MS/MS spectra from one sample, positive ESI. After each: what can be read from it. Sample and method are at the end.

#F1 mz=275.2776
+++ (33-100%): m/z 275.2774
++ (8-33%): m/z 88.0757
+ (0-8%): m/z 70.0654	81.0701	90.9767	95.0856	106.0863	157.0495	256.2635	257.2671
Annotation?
Precursor loses H2O to 257.2671. Fragments with one fitting formula: 70.0654 C4H8N+. Commonly read as 70.0654 (proline immonium), though other structures fit. No confident formula. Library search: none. tR 4.2 min.

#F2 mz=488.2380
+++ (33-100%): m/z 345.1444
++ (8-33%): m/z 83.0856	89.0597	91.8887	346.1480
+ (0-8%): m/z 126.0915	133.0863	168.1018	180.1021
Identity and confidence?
Tentative composition C25H34N3O7+. Estimated probability 0.68. tR 3.4 min.
Peak assignments: 345.1444 C18H21N2O5+ | 180.1021 C10H14NO2+ | 168.1018 C9H14NO2+ | 126.0915 C7H12NO+ | 83.0856 C6H11+

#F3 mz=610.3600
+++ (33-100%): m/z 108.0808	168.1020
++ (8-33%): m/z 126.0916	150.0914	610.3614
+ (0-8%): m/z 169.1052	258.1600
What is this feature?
Tentative composition C33H48N5O6+. Class: Tetrapyrroles and derivatives. Estimated probability 0.73. tR 3.5 min.
Peak assignments: 610.3614 precursor | 258.1600 C15H20N3O+ | 168.1020 C9H14NO2+ | 150.0914 C9H12NO+ | 126.0916 C7H12NO+ | 108.0808 C7H10N+

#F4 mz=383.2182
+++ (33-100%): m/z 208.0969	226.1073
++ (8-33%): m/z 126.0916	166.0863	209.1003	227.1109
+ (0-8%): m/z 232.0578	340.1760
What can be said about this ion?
Fragments with one fitting formula: 126.0916 C7H12NO+. Candidate ion formulas, none certain: C19H31N2O6+ (71% of fragment height). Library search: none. tR 3.5 min.

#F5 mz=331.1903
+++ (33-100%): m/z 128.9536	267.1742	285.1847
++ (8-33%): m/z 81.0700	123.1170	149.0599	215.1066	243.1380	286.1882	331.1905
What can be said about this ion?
[M+H]+ of C20H26O4; best candidate, uncertain: Carnosol, CC(C)c1cc2c(c(O)c1O)C13CCCC(C)(C)C1CC2OC3=O. Class: Prenol lipids. Estimated probability 0.60. tR 5.1 min.
Structure candidates for C20H26O4 [M+H]+, most likely first: Carnosol, CC(C)c1cc2c(c(O)c1O)C13CCCC(C)(C)C1CC2OC3=O, p=0.60 | CC(C)c1cc(O)c2c(c1O)C1CC3C(C)(C)CCCC23C(=O)O1, p=0.07 | CC(C)c1cc2c(c(O)c1O)C1C3CCC(C)(C)C1CC2OC3=O, p=0.04 | something else, p=0.29
Peak assignments: 331.1905 precursor | 285.1847 C19H25O2+ (loss of CH2O2) | 267.1742 C19H23O+ (loss of CH2O2 + H2O) | 243.1380 C16H19O2+ (loss of C4H8O2) | 215.1066 C14H15O2+ | 149.0599 C9H9O2+ | 123.1170 C9H15+ | 81.0700 C6H9+

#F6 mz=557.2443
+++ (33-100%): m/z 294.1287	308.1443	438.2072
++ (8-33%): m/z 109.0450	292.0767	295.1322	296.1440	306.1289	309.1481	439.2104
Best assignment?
Ion C33H34FN2O5+, likely [M+H]+ of C33H33FN2O5; structure open. Estimated probability 0.85. tR 4.8 min.
Structure candidates for C33H33FN2O5 [M+H]+, most likely first: CC(C)C1(C(=O)Nc2ccccc2)C(=O)N(CCC2CC(O)CC(=O)O2)C(c2ccc(F)cc2)=C1c1ccccc1, p=0.16 | CC(C)c1c(OC(=O)Nc2ccccc2)c(-c2ccccc2)c(-c2ccc(F)cc2)n1CCC1CC(O)CC(=O)O1, p=0.05 | CC(C)c1c(C(=O)Nc2ccccc2)c(-c2ccccc2O)c(-c2ccc(F)cc2)n1CCC1CC(O)CC(=O)O1 (in silico), p=0.03 | something else, p=0.76
Peak assignments: 306.1289 C20H17FNO+ | 109.0450 C7H6F+

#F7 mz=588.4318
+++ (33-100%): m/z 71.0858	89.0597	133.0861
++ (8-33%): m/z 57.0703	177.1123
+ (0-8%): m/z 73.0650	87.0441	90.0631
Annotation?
[M+NH4]+ of C28H58O11; best candidate, uncertain: CCCCCCCCOCCOCCOCCOCCOCCOCCOCCOCCOCCOCCO. Class: Organooxygen compounds. Estimated probability 0.50. tR 4.8 min.
Structure candidates for C28H58O11 [M+NH4]+, most likely first: CCCCCCCCOCCOCCOCCOCCOCCOCCOCCOCCOCCOCCO, p=0.50 | CCCCC(CC)COCCOCCOCCOCCOCCOCCOCCOCCOCCOCCO, p=0.06 | something else, p=0.44
Peak assignments: 177.1123 C8H17O4+ | 133.0861 C6H13O3+ | 89.0597 C4H9O2+ | 87.0441 C4H7O2+ | 73.0650 C4H9O+ | 71.0858 C5H11+ | 57.0703 C4H9+

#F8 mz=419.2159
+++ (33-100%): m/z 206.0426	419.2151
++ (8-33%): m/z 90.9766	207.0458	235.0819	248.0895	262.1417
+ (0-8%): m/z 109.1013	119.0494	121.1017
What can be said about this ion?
Fragments with one fitting formula: 121.1017 C9H13+, 109.1013 C8H13+. Candidate ion formulas, none certain: C18H37NaO7P+ (73% of fragment height). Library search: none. tR 3.7 min.

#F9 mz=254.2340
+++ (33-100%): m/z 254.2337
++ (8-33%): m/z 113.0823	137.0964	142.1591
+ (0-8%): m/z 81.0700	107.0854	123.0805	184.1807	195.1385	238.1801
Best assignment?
Composition C13H28N5+; not identified further. This scan alone may not settle the call. tR 3.7 min.

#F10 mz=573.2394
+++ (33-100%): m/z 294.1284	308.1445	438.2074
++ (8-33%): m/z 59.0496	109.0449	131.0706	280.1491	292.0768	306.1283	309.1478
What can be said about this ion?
Ion C33H34FN2O6+, likely [M+H]+ of C33H33FN2O6; structure open. Estimated probability 0.74. tR 4.3 min.
Peak assignments: 280.1491 C19H19FN+ | 131.0706 C6H11O3+ | 109.0449 C7H6F+ | 59.0496 C3H7O+

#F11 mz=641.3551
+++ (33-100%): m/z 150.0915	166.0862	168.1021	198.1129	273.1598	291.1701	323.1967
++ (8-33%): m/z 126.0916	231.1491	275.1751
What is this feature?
Fragments with one fitting formula: 168.1021 C9H14NO2+, 150.0915 C9H12NO+, 126.0916 C7H12NO+. No confident formula. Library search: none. tR 3.8 min.

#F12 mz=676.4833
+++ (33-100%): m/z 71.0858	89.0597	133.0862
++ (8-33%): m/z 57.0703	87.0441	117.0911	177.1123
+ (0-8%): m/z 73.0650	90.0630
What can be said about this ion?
[M+NH4]+ of C32H66O13; best candidate, uncertain: CCCCCCCCOCCOCCOCCOCCOCCOCCOCCOCCOCCOCCOCCOCCO. Estimated probability 0.63. tR 4.8 min.
Structure candidates for C32H66O13 [M+NH4]+, most likely first: CCCCCCCCOCCOCCOCCOCCOCCOCCOCCOCCOCCOCCOCCOCCO, p=0.63 | something else, p=0.37
Peak assignments: 177.1123 C8H17O4+ | 133.0862 C6H13O3+ | 117.0911 C6H13O2+ | 89.0597 C4H9O2+ | 87.0441 C4H7O2+ | 73.0650 C4H9O+ | 71.0858 C5H11+ | 57.0703 C4H9+

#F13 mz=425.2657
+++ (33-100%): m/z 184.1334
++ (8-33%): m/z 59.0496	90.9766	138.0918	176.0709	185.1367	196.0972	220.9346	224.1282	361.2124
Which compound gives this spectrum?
Fragments with one fitting formula: 138.0918 C8H12NO+, 59.0496 C3H7O+. No confident formula. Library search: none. tR 3.6 min.

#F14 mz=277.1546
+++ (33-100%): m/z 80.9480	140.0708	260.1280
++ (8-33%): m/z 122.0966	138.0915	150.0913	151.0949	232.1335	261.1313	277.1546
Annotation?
Ion C15H21N2O3+, likely [M+H]+ of C15H20N2O3; structure open. Estimated probability 0.83. tR 3.9 min.
Peak assignments: 277.1546 precursor | 260.1280 C15H18NO3+ (loss of NH3) | 232.1335 C14H18NO2+ (loss of CH3NO) | 150.0913 C9H12NO+ | 140.0708 C7H10NO2+ | 138.0915 C8H12NO+ | 122.0966 C8H12N+

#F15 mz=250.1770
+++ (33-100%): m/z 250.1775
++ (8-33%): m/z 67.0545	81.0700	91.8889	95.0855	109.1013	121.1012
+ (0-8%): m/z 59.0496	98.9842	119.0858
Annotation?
Tentative composition C13H25NNaO2+. Another ion of the same compound would help confirm this. Estimated probability 0.58. tR 4.7 min.
Peak assignments: 250.1775 precursor | 121.1012 C9H13+ | 119.0858 C9H11+ | 109.1013 C8H13+ | 95.0855 C7H11+ | 81.0700 C6H9+ | 67.0545 C5H7+ | 59.0496 C3H7O+

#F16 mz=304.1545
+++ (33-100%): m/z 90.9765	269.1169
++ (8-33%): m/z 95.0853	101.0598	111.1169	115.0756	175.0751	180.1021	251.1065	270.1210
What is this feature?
Composition C17H22NO4+; not identified further. Estimated probability 0.96. tR 3.7 min.
Peak assignments: 269.1169 C17H17O3+ (loss of H2O + NH3) | 251.1065 C17H15O2+ (loss of 2 H2O + NH3) | 180.1021 C10H14NO2+ | 175.0751 C11H11O2+ | 115.0756 C6H11O2+ | 111.1169 C8H15+ | 101.0598 C5H9O2+ | 95.0853 C7H11+

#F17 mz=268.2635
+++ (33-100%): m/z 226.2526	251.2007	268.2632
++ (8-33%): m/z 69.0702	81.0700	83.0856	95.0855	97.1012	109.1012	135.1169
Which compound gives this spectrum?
Tentative composition C17H34NO+. Estimated probability 0.60. tR 4.8 min.
Peak assignments: 268.2632 precursor | 226.2526 C15H32N+ (loss of C2H2O) | 135.1169 C10H15+ | 109.1012 C8H13+ | 97.1012 C7H13+ | 95.0855 C7H11+ | 83.0856 C6H11+ | 81.0700 C6H9+ | 69.0702 C5H9+

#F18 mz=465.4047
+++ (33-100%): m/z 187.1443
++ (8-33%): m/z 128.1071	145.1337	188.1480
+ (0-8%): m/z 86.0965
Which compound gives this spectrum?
Candidate ion formulas, none certain: C28H53N2O3+ (77% of fragment height). Top candidate: [M+H]+ of C28H52N2O3. Assuming C28H53N2O3+: assigned ions: 187.1443 C9H19N2O2+, 145.1337 C7H17N2O+, 128.1071 C7H14NO+, 86.0965 C5H12N+. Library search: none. tR 5.0 min.

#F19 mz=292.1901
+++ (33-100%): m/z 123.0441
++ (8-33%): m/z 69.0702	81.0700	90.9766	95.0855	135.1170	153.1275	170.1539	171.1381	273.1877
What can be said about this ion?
[M+H]+ of C17H25NO3; best candidate, uncertain: N-[(3,4-dihydroxyphenyl)methyl]-8-methylnon-6-enamide, CC(C)C=CCCCCC(=O)NCc1ccc(O)c(O)c1. Estimated probability 0.57. tR 4.4 min.
Structure candidates for C17H25NO3 [M+H]+, most likely first: N-[(3,4-dihydroxyphenyl)methyl]-8-methylnon-6-enamide, CC(C)C=CCCCCC(=O)NCc1ccc(O)c(O)c1, p=0.57 | something else, p=0.43
Peak assignments: 171.1381 C10H19O2+ | 170.1539 C10H20NO+ | 153.1275 C10H17O+ | 135.1170 C10H15+ | 123.0441 C7H7O2+ | 95.0855 C7H11+ | 81.0700 C6H9+ | 69.0702 C5H9+

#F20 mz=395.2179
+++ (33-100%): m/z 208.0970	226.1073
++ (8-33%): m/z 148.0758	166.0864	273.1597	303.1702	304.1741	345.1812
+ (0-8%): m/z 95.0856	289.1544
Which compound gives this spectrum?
Candidate ion formulas, none certain: C20H31N2O6+ (91% of fragment height). Top candidate: [M+H]+ of C20H30N2O6. Assuming C20H31N2O6+: fragment formulas: 345.1812 C19H25N2O4+, 303.1702 C17H23N2O3+, 289.1544 C16H21N2O3+, 273.1597 C16H21N2O2+, 226.1073 C11H16NO4+, 208.0970 C11H14NO3+, 166.0864 C9H12NO2+, 148.0758 C9H10NO+, 95.0856 C7H11+. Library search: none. tR 3.7 min.

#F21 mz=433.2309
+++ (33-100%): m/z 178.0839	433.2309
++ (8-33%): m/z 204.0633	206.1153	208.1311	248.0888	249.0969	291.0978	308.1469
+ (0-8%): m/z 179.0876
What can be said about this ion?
Ion C21H34N2NaO6+, likely [M+Na]+ of C21H34N2O6; structure open. Estimated probability 0.73. tR 3.4 min.
Peak assignments: 433.2309 precursor | 308.1469 C14H23NNaO5+ | 249.0969 C11H16NNaO4+• | 248.0888 C11H15NNaO4+ | 208.1311 C10H19NNaO2+ | 206.1153 C10H17NNaO2+ | 204.0633 C9H11NNaO3+ | 178.0839 C8H13NNaO2+

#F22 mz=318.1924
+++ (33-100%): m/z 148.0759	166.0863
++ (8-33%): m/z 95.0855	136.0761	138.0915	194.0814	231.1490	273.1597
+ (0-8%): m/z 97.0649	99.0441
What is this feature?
Tentative composition C15H28NO6+. Estimated probability 0.57. tR 3.4 min.
Peak assignments: 166.0863 C9H12NO2+ | 148.0759 C9H10NO+ | 138.0915 C8H12NO+ | 136.0761 C8H10NO+ | 99.0441 C5H7O2+ | 97.0649 C6H9O+ | 95.0855 C7H11+

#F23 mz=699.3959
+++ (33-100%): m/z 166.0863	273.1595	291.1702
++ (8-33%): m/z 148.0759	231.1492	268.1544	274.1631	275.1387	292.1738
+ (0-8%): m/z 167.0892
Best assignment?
Candidate ion formulas, none certain: C37H55N4O9+ (96% of fragment height). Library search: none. tR 4.0 min.

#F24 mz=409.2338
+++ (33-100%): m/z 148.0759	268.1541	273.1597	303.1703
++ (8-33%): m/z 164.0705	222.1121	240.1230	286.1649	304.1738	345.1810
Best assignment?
Candidate ion formulas, none certain: C21H33N2O6+ (88% of fragment height). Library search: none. tR 3.8 min.

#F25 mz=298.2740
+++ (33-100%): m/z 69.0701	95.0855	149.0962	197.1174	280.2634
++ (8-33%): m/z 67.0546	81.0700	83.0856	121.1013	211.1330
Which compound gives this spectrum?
Composition C18H36NO2+; not identified further. Estimated probability 0.98. tR 4.6 min.
Peak assignments: 280.2634 C18H34NO+ (loss of H2O) | 149.0962 C10H13O+ | 121.1013 C9H13+ | 95.0855 C7H11+ | 83.0856 C6H11+ | 81.0700 C6H9+ | 69.0701 C5H9+ | 67.0546 C5H7+

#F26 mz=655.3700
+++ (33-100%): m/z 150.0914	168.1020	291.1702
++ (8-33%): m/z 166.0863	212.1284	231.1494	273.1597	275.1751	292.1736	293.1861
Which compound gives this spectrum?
Tentative composition C35H51N4O8+. Class: Tetrapyrroles and derivatives. Estimated probability 0.88. tR 3.9 min.
Peak assignments: 293.1861 C16H25N2O3+ | 291.1702 C16H23N2O3+ | 275.1751 C16H23N2O2+ | 273.1597 C16H21N2O2+ | 231.1494 C14H19N2O+ | 212.1284 C11H18NO3+ | 168.1020 C9H14NO2+ | 166.0863 C9H12NO2+ | 150.0914 C9H12NO+

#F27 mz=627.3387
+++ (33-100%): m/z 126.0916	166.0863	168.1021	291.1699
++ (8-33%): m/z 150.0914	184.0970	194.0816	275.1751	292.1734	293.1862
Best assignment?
Ion C33H47N4O8+, likely [M+H]+ of C33H46N4O8; structure open. Class: Tetrapyrroles and derivatives. Estimated probability 0.79. tR 3.7 min.
Peak assignments: 293.1862 C16H25N2O3+ | 291.1699 C16H23N2O3+ | 275.1751 C16H23N2O2+ | 194.0816 C10H12NO3+ | 184.0970 C9H14NO3+ | 168.1021 C9H14NO2+ | 166.0863 C9H12NO2+ | 150.0914 C9H12NO+ | 126.0916 C7H12NO+

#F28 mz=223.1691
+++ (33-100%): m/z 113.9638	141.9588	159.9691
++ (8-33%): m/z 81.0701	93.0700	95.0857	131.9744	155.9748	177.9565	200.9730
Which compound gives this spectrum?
Ion C14H23O2+, likely [M+H]+ of C14H22O2; structure open. Much of the strong signal is not assigned to this ion. tR 4.3 min.

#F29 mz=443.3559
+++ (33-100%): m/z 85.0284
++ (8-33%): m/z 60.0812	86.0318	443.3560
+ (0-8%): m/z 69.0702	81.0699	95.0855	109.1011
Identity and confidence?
Tentatively the lipid CAR 18:1;O (C25H47NO5, [M+H]+). The selected precursor is its M+1 isotope peak. Estimated probability 0.67. tR 5.0 min.

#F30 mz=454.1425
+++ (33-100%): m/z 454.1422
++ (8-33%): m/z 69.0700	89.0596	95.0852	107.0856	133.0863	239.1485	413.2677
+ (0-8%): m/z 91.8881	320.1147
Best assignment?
Fragments with one fitting formula: 133.0863 C6H13O3+, 107.0856 C8H11+, 95.0852 C7H11+, 89.0596 C4H9O2+, 69.0700 C5H9+. Commonly read as 133.0863 (polyethylene glycol unit), 89.0596 (polyethylene glycol unit), though other structures fit. No confident formula. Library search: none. tR 4.5 min.

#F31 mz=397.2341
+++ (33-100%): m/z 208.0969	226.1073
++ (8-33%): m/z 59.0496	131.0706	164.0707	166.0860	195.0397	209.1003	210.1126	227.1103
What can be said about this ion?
Fragments with one fitting formula: 131.0706 C6H11O3+, 59.0496 C3H7O+. No confident formula. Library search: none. tR 3.5 min.

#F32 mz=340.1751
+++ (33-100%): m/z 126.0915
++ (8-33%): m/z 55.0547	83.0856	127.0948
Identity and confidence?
Tentative composition C17H26NO6+. Estimated probability 0.86. tR 3.4 min.
Peak assignments: 126.0915 C7H12NO+ | 83.0856 C6H11+ | 55.0547 C4H7+

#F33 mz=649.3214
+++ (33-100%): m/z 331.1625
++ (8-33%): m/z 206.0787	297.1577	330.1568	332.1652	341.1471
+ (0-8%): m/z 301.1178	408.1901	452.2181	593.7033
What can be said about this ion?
Ion C33H46N4NaO8+, likely [M+Na]+ of C33H46N4O8; structure open. Class: Tetrapyrroles and derivatives. Another ion of the same compound would help confirm this. Estimated probability 0.75. tR 3.7 min.
Peak assignments: 452.2181 C25H30N3O5+ | 408.1901 C21H27N3NaO4+ | 341.1471 C17H22N2NaO4+ | 331.1625 C16H24N2NaO4+ | 330.1568 C18H22N2O4+• | 301.1178 C16H17N2O4+ | 297.1577 C16H22N2NaO2+ | 206.0787 C9H13NNaO3+

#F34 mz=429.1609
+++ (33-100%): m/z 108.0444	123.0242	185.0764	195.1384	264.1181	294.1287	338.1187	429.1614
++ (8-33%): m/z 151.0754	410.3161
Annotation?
Fragments with one fitting formula: 151.0754 C9H11O2+, 108.0444 C6H6NO+. No confident formula. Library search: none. tR 5.0 min.

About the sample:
Organism or sample type: Homo sapiens
Mass spectrometer: Q Exactive
Clinical group: schizophrenia
Method: positive mode, Q Exactive
Material: stool
Project: Schizophrenia and aging study
Repository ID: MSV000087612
